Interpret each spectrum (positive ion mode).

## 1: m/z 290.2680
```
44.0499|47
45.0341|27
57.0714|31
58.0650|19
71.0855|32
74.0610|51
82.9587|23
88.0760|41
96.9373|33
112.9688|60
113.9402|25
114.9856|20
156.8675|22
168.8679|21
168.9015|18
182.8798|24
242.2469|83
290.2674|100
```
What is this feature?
Fragments: 242.2469 C15H32NO+, 74.0610 C3H8NO+. Best ion formula, uncertain: C16H36NO3+.

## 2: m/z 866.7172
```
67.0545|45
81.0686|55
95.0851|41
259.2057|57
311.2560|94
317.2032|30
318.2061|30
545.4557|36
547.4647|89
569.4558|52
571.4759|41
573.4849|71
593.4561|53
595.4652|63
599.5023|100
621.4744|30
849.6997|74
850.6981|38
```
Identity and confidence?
Best ion formula, uncertain: C55H96NO6+.

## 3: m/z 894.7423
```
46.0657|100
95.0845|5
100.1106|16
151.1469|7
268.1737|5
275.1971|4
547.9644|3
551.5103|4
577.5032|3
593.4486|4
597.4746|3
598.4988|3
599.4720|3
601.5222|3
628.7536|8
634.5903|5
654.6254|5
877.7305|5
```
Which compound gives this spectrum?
Fragments with one fitting formula: 100.1106 C6H14N+, 46.0657 C2H8N+.

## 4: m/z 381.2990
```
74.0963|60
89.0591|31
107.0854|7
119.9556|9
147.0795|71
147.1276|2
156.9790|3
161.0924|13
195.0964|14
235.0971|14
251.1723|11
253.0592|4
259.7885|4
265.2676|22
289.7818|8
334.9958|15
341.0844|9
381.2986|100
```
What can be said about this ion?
Fragments with one fitting formula: 107.0854 C8H11+, 89.0591 C4H9O2+, 74.0963 C4H12N+.

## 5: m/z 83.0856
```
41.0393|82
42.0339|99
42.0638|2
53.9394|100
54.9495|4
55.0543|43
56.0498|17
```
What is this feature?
Precursor loses C2H4 to 55.0543, C3H6 to 41.0393. Main product ions: 55.0543 C4H7+, 41.0393 C3H5+. Ion formula C6H11+; adduct and structure open.

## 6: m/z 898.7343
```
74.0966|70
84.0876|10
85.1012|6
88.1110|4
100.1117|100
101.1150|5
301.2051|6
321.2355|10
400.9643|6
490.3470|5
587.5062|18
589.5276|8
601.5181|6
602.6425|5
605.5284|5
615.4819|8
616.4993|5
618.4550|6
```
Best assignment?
Fragments with one fitting formula: 100.1117 C6H14N+, 85.1012 C6H13+, 74.0966 C4H12N+.

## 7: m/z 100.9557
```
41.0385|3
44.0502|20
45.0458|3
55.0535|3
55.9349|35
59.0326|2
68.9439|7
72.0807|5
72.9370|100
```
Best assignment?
Likely inorganic or metal-containing ion. A better scan would help confirm this.

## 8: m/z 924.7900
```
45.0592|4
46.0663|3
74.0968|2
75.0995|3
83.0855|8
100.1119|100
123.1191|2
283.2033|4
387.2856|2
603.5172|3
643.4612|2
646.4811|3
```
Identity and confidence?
Fragments with one fitting formula: 100.1119 C6H14N+, 83.0855 C6H11+.

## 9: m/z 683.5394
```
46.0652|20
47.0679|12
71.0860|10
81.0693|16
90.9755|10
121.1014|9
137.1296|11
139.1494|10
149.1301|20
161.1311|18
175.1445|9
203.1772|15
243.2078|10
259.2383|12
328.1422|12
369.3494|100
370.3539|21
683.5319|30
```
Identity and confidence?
Fragments with one fitting formula: 121.1014 C9H13+, 81.0693 C6H9+, 71.0860 C5H11+, 46.0652 C2H8N+.

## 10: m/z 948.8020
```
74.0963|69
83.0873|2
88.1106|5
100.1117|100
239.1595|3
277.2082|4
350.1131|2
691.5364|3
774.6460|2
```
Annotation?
Fragments with one fitting formula: 100.1117 C6H14N+, 74.0963 C4H12N+.

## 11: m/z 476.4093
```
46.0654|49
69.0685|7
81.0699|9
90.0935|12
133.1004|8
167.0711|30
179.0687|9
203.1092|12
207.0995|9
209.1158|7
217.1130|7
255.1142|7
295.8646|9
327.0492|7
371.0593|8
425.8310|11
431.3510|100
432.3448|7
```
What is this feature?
Precursor loses C2H7N to 431.3510. Best ion formula, uncertain: C30H54NO3+.

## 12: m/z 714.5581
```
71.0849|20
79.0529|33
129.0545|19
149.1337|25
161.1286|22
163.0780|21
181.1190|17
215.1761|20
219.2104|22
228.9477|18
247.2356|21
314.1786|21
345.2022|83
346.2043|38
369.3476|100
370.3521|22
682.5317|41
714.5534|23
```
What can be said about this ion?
Precursor loses CH4O to 682.5317. Fragments with one fitting formula: 71.0849 C5H11+.

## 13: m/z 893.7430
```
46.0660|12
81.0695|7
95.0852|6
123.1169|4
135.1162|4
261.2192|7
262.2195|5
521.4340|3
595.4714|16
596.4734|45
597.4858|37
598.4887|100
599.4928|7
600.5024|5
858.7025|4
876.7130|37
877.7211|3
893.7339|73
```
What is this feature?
Precursor loses NH3 to 876.7130. Fragments with one fitting formula: 95.0852 C7H11+, 81.0695 C6H9+, 46.0660 C2H8N+.

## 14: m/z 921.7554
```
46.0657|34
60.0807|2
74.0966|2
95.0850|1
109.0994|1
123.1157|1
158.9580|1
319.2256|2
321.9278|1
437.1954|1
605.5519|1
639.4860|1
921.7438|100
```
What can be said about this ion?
Fragments with one fitting formula: 74.0966 C4H12N+, 60.0807 C3H10N+, 46.0657 C2H8N+.

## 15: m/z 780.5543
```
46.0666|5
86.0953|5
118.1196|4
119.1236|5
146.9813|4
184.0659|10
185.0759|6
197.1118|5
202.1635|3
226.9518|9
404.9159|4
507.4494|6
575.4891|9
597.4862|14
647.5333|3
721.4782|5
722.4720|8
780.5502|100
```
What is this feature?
Precursor loses C3H9N to 721.4782. Tentatively the lipid PC 36:5 (C44H79NO8P, [M]+).

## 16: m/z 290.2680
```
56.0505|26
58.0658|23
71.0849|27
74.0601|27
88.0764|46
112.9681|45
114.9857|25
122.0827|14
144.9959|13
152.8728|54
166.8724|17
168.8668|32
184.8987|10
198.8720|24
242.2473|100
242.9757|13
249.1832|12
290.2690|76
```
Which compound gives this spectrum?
Ion C16H36NO3+, likely [M+H]+ of C16H35NO3; structure open.

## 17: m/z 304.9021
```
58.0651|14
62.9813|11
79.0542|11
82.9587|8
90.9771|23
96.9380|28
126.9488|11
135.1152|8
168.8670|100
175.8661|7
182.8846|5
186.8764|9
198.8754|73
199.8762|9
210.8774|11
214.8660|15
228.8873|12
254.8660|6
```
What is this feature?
Likely inorganic or metal-containing ion.

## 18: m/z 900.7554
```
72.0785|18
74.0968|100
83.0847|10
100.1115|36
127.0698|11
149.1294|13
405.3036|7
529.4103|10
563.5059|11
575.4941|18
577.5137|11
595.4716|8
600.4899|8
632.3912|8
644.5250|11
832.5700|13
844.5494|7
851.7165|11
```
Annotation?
Fragments with one fitting formula: 100.1115 C6H14N+, 83.0847 C6H11+, 74.0968 C4H12N+.

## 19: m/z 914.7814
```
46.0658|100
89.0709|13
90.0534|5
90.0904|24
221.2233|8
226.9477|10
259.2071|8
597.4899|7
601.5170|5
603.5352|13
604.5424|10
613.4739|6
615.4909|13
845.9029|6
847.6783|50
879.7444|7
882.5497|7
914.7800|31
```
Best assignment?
Fragments with one fitting formula: 90.0904 C4H12NO+, 89.0709 C3H9N2O+, 46.0658 C2H8N+.

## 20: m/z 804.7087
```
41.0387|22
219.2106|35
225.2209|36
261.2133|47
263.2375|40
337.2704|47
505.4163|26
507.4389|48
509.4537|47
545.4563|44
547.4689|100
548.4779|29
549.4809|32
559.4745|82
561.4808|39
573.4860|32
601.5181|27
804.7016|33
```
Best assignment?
Fragments: 559.4745 C36H63O4+, 547.4689 C35H63O4+. Best ion formula, uncertain: C50H94NO6+. Class: Glycerolipids.

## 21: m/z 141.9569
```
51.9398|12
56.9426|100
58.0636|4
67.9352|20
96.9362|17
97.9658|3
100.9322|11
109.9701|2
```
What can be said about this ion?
Likely inorganic or metal-containing ion.

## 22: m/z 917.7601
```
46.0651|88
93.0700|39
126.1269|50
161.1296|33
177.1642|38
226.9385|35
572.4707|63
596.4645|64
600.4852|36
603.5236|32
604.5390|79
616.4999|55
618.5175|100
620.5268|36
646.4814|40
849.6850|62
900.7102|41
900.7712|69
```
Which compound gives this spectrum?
Fragments with one fitting formula: 126.1269 C8H16N+, 93.0700 C7H9+, 46.0651 C2H8N+.

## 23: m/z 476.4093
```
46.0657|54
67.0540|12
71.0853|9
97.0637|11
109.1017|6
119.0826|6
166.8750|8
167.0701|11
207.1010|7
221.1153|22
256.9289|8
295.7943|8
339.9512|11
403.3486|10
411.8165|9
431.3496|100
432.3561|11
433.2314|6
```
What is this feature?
Precursor loses C2H7N to 431.3496. Best ion formula, uncertain: C30H54NO3+.

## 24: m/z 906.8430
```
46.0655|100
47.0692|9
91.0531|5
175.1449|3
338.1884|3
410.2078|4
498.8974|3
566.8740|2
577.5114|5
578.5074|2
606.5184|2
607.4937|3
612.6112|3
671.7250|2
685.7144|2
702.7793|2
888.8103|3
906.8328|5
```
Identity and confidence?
Best ion formula, uncertain: C57H112NO6+.

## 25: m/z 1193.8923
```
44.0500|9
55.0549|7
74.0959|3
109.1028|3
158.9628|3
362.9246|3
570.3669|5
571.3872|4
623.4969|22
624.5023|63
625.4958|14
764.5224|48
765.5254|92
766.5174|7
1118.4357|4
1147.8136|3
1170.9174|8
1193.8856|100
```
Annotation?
Fragments with one fitting formula: 55.0549 C4H7+, 44.0500 C2H6N+.

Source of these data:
Sample origin: Homo sapiens
Acquired on: 6545 Q-TOF LC/MS
Project: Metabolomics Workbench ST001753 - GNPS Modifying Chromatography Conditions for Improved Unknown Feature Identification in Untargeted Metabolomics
Keywords: GNPS
MassIVE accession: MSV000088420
